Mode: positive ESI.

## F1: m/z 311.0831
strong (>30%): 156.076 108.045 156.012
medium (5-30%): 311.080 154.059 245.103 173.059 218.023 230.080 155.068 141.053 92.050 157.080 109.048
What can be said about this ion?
[M+H]+ of C12H14N4O4S, probably Sulfadimethoxine, COc1cc(NS(=O)(=O)c2ccc(N)cc2)nc(OC)n1. Likely class: Benzene and substituted derivatives. A better scan would help confirm this. Confidence 0.70. Observed at 4.3 min.
Structure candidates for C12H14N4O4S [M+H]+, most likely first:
- Sulfadimethoxine, COc1cc(NS(=O)(=O)c2ccc(N)cc2)nc(OC)n1: 70%
- sulphamoprine, COc1cc(OC)nc(NS(=O)(=O)c2ccc(N)cc2)n1: 8%
- Sulfadoxine, COc1ncnc(NS(=O)(=O)c2ccc(N)cc2)c1OC: 4%
- not listed: 18%
Assigned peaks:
- 92.050 C6H6N+ from *c1ccc(N)cc1
- 108.045 C6H6NO+
- 156.012 C6H6NO2S+ from *S(=O)(=O)c1ccc(N)cc1
- 156.076 C6H10N3O2+ from *Nc1cc(OC)nc(OC)n1
- 218.023 C6H8N3O4S+ from *S(=O)(=O)Nc1cc(OC)nc(OC)n1
- 245.103 C12H13N4O2+ loss of H2O2S
- 311.080 precursor

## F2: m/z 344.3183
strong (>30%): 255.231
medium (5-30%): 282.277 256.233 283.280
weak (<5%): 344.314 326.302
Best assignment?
Tentative composition C20H42NO3+. Confidence 0.74. Observed at 7.3 min.
Assigned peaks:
- 255.231 C16H31O2+ loss of C4H11NO
- 282.277 C18H36NO+ loss of C2H6O2
- 344.314 precursor

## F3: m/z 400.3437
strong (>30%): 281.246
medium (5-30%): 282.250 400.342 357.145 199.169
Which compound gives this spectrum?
Tentative composition C23H46NO4+. Confidence 0.74. Observed at 7.4 min.
Structure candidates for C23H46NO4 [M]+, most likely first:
- 2-[(3S)-3-acetyloxyhexadecanoyl]oxyethyl-trimethylazanium, CCCCCCCCCCCCCC(CC(=O)OCC[N+](C)(C)C)OC(C)=O: 16%
- not listed: 84%
Assigned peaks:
- 199.169 C12H23O2+
- 281.246 C18H33O2+
- 400.342 precursor

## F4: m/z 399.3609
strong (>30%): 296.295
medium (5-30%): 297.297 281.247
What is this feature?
Likely pendecamaine, CCCCCCCCCCCCCCCC(=O)NCCC[N+](C)(C)CC(=O)[O-] or a close isomer (C23H46N2O3, [M+H]+). Confidence 0.80. Observed at 7.5 min.
Structure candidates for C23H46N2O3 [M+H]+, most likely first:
- pendecamaine, CCCCCCCCCCCCCCCC(=O)NCCC[N+](C)(C)CC(=O)[O-]: 80%
- not listed: 20%
Assigned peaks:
- 281.247 C18H33O2+
- 296.295 C19H38NO+

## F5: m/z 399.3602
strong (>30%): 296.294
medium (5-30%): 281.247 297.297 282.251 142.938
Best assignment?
Likely pendecamaine, CCCCCCCCCCCCCCCC(=O)NCCC[N+](C)(C)CC(=O)[O-] or a close isomer (C23H46N2O3, [M+H]+). Likely class: Carboxylic acids and derivatives. Confidence 0.79. Observed at 7.5 min.
Structure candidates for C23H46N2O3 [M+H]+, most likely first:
- pendecamaine, CCCCCCCCCCCCCCCC(=O)NCCC[N+](C)(C)CC(=O)[O-]: 79%
- not listed: 21%
Assigned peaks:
- 281.247 C18H33O2+
- 296.294 C19H38NO+

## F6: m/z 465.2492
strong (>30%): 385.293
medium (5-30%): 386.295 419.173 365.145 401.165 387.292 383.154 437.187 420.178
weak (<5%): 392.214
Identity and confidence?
[M+Na]+ of C20H42O8S; a weak lead is CCCCCCCCCCCCOCCOCCOCCOCCOS(=O)(=O)O or something close to it. Confidence 0.66. Observed at 7.7 min.
Structure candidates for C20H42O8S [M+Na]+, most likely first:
- CCCCCCCCCCCCOCCOCCOCCOCCOS(=O)(=O)O: 66%
- not listed: 34%
Assigned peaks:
- 385.293 C20H42NaO5+ loss of SO3

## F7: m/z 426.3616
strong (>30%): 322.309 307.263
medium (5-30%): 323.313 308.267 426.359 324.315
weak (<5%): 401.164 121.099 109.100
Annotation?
Tentative formulas, best first: C25H48NO4+ 0.19. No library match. Observed at 7.7 min.

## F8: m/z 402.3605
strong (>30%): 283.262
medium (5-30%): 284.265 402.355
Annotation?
Tentative composition C23H48NO4+. Confidence 0.63. Observed at 7.8 min.
Structure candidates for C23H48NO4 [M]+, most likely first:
- 2-hexadecanoyloxyethyl-bis(2-hydroxyethyl)-methylazanium, CCCCCCCCCCCCCCCC(=O)OCC[N+](C)(CCO)CCO: 47%
- not listed: 53%
Assigned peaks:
- 283.262 C18H35O2+
- 402.355 precursor

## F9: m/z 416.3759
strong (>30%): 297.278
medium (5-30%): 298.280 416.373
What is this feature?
Tentative composition C24H50NO4+. Confidence 0.75. Observed at 8.2 min.
Structure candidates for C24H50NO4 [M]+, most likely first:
- CCCCCCCCCCCCCCCCC(=O)OCC[N+](C)(CCO)CCO (in silico): 11%
- not listed: 89%
Assigned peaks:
- 297.278 C19H37O2+
- 416.373 precursor

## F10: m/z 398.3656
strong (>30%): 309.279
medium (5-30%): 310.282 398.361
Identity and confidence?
[M]+ of C24H48NO3; a weak lead is CCCCCCCCC=CCCCCCCCC(=O)OCC[N+](C)(C)CCO or something close to it. Likely class: Fatty Acyls. Confidence 0.58. Observed at 8.3 min.
Structure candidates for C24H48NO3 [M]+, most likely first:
- CCCCCCCCC=CCCCCCCCC(=O)OCC[N+](C)(C)CCO: 58%
- not listed: 42%
Assigned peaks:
- 309.279 C20H37O2+ loss of C4H11NO
- 398.361 precursor

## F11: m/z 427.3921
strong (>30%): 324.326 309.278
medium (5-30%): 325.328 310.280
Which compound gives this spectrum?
[M+H]+ of C25H50N2O3; a weak lead is carboxymethyl-dimethyl-[3-(octadecanoylamino)propyl]azanium, CCCCCCCCCCCCCCCCCC(=O)NCCC[N+](C)(C)CC(=O)[O-] or something close to it. Confidence 0.66. Observed at 8.3 min.
Structure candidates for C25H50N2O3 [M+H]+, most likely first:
- carboxymethyl-dimethyl-[3-(octadecanoylamino)propyl]azanium, CCCCCCCCCCCCCCCCCC(=O)NCCC[N+](C)(C)CC(=O)[O-]: 66%
- CC(C)CCCCCCCCCCCCCCC(=O)NCCC[N+](C)(C)CC(=O)[O-]: 6%
- not listed: 28%
Assigned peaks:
- 309.278 C20H37O2+
- 324.326 C21H42NO+

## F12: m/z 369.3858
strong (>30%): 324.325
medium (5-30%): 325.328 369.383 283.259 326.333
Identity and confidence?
Likely Stearamidopropyl dimethylamine, CCCCCCCCCCCCCCCCCC(=O)NCCCN(C)C or a close isomer (C23H48N2O, [M+H]+). Confidence 0.80. Observed at 8.4 min.
Structure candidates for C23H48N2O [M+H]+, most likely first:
- Stearamidopropyl dimethylamine, CCCCCCCCCCCCCCCCCC(=O)NCCCN(C)C: 80%
- not listed: 20%
Assigned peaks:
- 324.325 C21H42NO+ loss of C2H7N
- 369.383 precursor

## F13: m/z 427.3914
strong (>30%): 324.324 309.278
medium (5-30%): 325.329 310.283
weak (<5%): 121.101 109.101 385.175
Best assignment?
[M+H]+ of C25H50N2O3; a weak lead is carboxymethyl-dimethyl-[3-(octadecanoylamino)propyl]azanium, CCCCCCCCCCCCCCCCCC(=O)NCCC[N+](C)(C)CC(=O)[O-] or something close to it. Confidence 0.64. Observed at 8.4 min.
Structure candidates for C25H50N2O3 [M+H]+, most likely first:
- carboxymethyl-dimethyl-[3-(octadecanoylamino)propyl]azanium, CCCCCCCCCCCCCCCCCC(=O)NCCC[N+](C)(C)CC(=O)[O-]: 64%
- CC(C)CCCCCCCCCCCCCCC(=O)NCCC[N+](C)(C)CC(=O)[O-]: 6%
- not listed: 30%
Assigned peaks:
- 109.101 C8H13+
- 121.101 C9H13+
- 309.278 C20H37O2+
- 324.324 C21H42NO+

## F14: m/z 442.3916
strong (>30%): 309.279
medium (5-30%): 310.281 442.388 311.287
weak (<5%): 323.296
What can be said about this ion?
Tentative composition C26H52NO4+. A better scan would help confirm this. Confidence 0.85. Observed at 8.6 min.
Assigned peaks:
- 309.279 C20H37O2+
- 323.296 C21H39O2+
- 442.388 precursor

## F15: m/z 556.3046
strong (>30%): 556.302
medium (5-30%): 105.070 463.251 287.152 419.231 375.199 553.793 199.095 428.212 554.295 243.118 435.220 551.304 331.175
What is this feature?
Tentative formulas, best first: C35H42NO5+ 0.18. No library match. Observed at 8.6 min.

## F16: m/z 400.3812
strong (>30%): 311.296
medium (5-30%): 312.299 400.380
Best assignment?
[M]+ of C24H50NO3; a weak lead is 2-hydroxyethyl-dimethyl-(2-octadecanoyloxyethyl)azanium, CCCCCCCCCCCCCCCCCC(=O)OCC[N+](C)(C)CCO or something close to it. Confidence 0.59. Observed at 8.9 min.
Structure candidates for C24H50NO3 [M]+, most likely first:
- 2-hydroxyethyl-dimethyl-(2-octadecanoyloxyethyl)azanium, CCCCCCCCCCCCCCCCCC(=O)OCC[N+](C)(C)CCO: 59%
- not listed: 41%
Assigned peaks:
- 311.296 C20H39O2+ loss of C4H11NO
- 400.380 precursor

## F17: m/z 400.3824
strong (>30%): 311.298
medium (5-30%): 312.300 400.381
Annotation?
[M]+ of C24H50NO3; a weak lead is 2-hydroxyethyl-dimethyl-(2-octadecanoyloxyethyl)azanium, CCCCCCCCCCCCCCCCCC(=O)OCC[N+](C)(C)CCO or something close to it. Confidence 0.59. Observed at 8.9 min.
Structure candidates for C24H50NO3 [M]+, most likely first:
- 2-hydroxyethyl-dimethyl-(2-octadecanoyloxyethyl)azanium, CCCCCCCCCCCCCCCCCC(=O)OCC[N+](C)(C)CCO: 59%
- not listed: 41%
Assigned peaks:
- 311.298 C20H39O2+ loss of C4H11NO
- 400.381 precursor

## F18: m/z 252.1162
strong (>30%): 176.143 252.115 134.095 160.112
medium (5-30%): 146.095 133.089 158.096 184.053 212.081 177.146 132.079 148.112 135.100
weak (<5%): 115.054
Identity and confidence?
Precursor loses C5H8 to 184.053. Tentative formulas, best first: C12H18N3OS+ 0.57; C14H19ClNO+ 0.09. Top candidate: [M+H]+ of C12H17N3OS. If C12H18N3OS+: peaks explained: 184.053 C7H10N3OS+, 176.143 C12H18N+, 160.112 C11H14N+, 158.096 C11H12N+, 148.112 C10H14N+, 146.095 C10H12N+, 134.095 C9H12N+, 132.079 C9H10N+, 115.054 C9H7+. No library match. Observed at 14.2 min.

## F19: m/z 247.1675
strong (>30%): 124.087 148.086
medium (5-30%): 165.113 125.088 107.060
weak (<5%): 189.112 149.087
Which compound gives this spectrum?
Tentative composition C12H19N6+. Confidence 0.74. Observed at 14.2 min.
Assigned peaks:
- 107.060 C6H7N2+
- 124.087 C6H10N3+
- 148.086 C8H10N3+ loss of C4H9N3
- 165.113 C8H13N4+ loss of C4H6N2
- 189.112 C10H13N4+ loss of C2H6N2

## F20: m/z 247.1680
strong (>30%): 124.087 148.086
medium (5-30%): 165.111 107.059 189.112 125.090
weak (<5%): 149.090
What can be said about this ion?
Tentative composition C12H19N6+. Confidence 0.74. Observed at 14.2 min.
Assigned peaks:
- 107.059 C6H7N2+
- 124.087 C6H10N3+
- 148.086 C8H10N3+ loss of C4H9N3
- 189.112 C10H13N4+ loss of C2H6N2

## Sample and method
Organism listed for the study: Homo sapiens
Acquired on: maXis
Material: child mattress dust
Health: no asthma
Project: Mattress Dust
MassIVE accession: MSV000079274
